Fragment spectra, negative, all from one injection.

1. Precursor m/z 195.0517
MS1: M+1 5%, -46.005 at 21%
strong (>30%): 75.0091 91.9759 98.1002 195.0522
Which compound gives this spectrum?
Tentative composition C7H7N4O3-. (p = 0.52). It comes off at 865 s. Energy setting: 53.
Peak formulas, by exact mass: 195.0522: C7H7N4O3- (precursor); 75.0091: C2H3O3- loss of C5H4N4

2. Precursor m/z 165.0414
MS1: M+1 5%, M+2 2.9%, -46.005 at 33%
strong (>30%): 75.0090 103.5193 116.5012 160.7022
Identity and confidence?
Tentative composition C6H5N4O2-. This ion alone may not settle the call. Much of the strong signal is not assigned to this ion. It comes off at 865 s. Energy setting: 53.

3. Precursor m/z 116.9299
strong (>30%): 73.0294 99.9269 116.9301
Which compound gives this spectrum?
Likely inorganic or metal-containing ion. A better scan would help confirm this. (p = 0.78) The spectrum may be mixed. It comes off at 865 s. Energy setting: 53.

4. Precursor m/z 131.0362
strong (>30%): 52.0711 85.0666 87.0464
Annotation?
Tentative composition C6H3N4-. The spectrum may be mixed. It comes off at 865 s. Energy setting: 53.

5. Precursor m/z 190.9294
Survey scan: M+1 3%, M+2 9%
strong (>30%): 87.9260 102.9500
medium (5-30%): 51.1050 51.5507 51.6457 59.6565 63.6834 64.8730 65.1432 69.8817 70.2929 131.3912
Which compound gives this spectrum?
Likely inorganic or metal-containing ion. A better scan would help confirm this. (p = 0.78). It comes off at 868 s. Energy setting: 53.

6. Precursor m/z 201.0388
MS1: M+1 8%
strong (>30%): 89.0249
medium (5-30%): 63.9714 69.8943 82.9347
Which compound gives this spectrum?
Tentative composition C7H6N4NaO2-. This ion alone may not settle the call. (p = 0.88). It comes off at 868 s. Energy setting: 53.

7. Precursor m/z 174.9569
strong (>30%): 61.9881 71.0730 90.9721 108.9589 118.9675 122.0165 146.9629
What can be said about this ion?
Likely inorganic or metal-containing ion. (p = 0.80). It comes off at 872 s. Energy setting: 53.

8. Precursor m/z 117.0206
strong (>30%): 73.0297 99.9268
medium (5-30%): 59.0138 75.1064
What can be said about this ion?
Tentative composition C5HN4-. This ion alone may not settle the call. Much of the strong signal is not assigned to this ion. The spectrum may be mixed. It comes off at 872 s. Energy setting: 53.

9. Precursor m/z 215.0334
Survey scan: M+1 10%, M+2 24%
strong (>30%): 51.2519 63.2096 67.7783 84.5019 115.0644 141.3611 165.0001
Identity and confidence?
Tentative composition C7H8ClN4O2-. This ion alone may not settle the call. Much of the strong signal is not assigned to this ion. It comes off at 875 s. Energy setting: 53.

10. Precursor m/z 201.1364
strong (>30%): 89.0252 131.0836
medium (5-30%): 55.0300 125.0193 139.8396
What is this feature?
Ion formula C8H17N4O2-; adduct and structure open. Much of the strong signal is not assigned to this ion. The spectrum may be mixed. It comes off at 878 s. Energy setting: 53.

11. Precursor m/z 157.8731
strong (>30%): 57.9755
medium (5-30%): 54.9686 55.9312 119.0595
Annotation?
Likely inorganic or metal-containing ion. (p = 0.65). It comes off at 879 s. Energy setting: 53.

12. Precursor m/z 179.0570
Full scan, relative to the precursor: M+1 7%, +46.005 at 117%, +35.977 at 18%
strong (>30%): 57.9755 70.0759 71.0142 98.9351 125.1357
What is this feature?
Tentative composition C7H7N4O2-. Much of the strong signal is not assigned to this ion. It comes off at 881 s. Energy setting: 53.

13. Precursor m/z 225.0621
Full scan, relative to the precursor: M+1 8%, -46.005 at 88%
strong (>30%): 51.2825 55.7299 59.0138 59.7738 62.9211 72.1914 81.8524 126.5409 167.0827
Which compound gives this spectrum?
Tentative composition C8H9N4O4-. This ion alone may not settle the call. Much of the strong signal is not assigned to this ion. It comes off at 884 s. Energy setting: 53.

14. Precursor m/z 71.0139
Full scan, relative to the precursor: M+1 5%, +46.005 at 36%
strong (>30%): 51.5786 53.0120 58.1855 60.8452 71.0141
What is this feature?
Tentative composition C3H3O2-. This ion alone may not settle the call. Much of the strong signal is not assigned to this ion. It comes off at 885 s. Energy setting: 53.

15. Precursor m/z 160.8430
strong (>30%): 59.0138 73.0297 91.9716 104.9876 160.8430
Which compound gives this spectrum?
Likely inorganic or metal-containing ion. A better scan would help confirm this. (p = 0.78) The spectrum may be mixed. It comes off at 885 s. Energy setting: 53.

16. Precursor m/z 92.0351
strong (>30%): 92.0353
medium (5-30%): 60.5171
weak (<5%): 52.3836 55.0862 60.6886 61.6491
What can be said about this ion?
Tentative composition C2H6NO3-. A better scan would help confirm this. It comes off at 888 s. Energy setting: 53.

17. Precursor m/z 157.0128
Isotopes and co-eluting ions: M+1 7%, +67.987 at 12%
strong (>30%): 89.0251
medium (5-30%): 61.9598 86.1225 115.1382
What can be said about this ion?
Tentative composition C5H2N4NaO-. This ion alone may not settle the call. Much of the strong signal is not assigned to this ion. It comes off at 888 s. Energy setting: 53.

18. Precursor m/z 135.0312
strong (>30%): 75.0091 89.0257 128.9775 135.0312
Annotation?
Tentative composition C5H3N4O-. The spectrum may be mixed. It comes off at 888 s. Energy setting: 53.

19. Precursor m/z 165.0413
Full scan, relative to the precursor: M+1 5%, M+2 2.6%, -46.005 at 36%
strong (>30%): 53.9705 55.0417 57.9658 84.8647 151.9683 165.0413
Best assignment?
Tentative composition C6H5N4O2-. This ion alone may not settle the call. Much of the strong signal is not assigned to this ion. It comes off at 888 s. Energy setting: 53.

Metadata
Species: Rattus norvegicus
Instrument: Thermo Q Exactive Orbitrap
Time: 3 weeks treatment
Treatment: vehicle (saline)
Material: serum
Health: control (group housed)
Sample: group: Control
Data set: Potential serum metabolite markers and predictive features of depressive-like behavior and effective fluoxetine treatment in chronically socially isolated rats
